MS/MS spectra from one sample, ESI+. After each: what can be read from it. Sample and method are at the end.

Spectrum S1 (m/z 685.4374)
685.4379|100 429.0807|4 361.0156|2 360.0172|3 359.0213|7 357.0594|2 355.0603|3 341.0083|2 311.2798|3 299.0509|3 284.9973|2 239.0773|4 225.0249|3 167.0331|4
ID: Tentative composition C42H63NaO4P+. This ion alone may not settle the call. tR 8.8 min.

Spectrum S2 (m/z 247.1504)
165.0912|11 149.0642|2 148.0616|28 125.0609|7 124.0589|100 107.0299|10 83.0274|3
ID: Formula: undetermined. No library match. tR 8.6 min.

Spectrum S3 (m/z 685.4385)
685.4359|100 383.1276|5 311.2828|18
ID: [M+Na]+ of C42H63O4P; best candidate, uncertain: Tris(2,4-di-tert-butylphenyl)phosphate, CC(C)(C)c1ccc(OP(=O)(Oc2ccc(C(C)(C)C)cc2C(C)(C)C)Oc2ccc(C(C)(C)C)cc2C(C)(C)C)c(C(C)(C)C)c1. This ion alone may not settle the call. tR 8.1 min.

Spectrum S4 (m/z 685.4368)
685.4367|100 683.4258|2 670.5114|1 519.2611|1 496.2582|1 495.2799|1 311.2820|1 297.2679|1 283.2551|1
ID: Composition C42H63NaO4P+; not identified further. This ion alone may not settle the call. tR 8.2 min.

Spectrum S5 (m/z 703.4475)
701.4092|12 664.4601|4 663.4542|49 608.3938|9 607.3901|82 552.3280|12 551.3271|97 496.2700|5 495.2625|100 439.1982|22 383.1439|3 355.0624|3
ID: Tentative composition C42H65NaO5P+. tR 8.4 min.
Peak assignments: 495.2625 = C28H41NaO4P+ | 663.4542 = C42H64O4P+ loss of HNaO

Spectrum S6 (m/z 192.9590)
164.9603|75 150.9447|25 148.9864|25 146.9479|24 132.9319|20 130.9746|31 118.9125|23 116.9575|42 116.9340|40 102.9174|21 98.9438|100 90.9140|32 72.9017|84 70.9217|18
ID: Reads as inorganic or metal-containing ion. tR 9.5 min.

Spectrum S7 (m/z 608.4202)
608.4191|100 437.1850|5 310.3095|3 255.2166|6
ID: Tentative composition C31H64NO6P2+. A better scan would help confirm this. tR 7.9 min.

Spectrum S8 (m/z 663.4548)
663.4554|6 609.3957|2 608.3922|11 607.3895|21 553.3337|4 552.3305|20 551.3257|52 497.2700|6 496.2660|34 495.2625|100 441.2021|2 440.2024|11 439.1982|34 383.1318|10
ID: Composition C42H64O4P+; not identified further. A better scan would help confirm this. tR 8.4 min.

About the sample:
Organism listed for the study: Skin microbe isolates
Acquired on: impact HD
Medium: TSB
Extract: SPE HLB, 100% MeOH elution
Material: culture extract of skin isolate
Setting: human skin isolate
Project: Human Skin Microbiome Isolates
MassIVE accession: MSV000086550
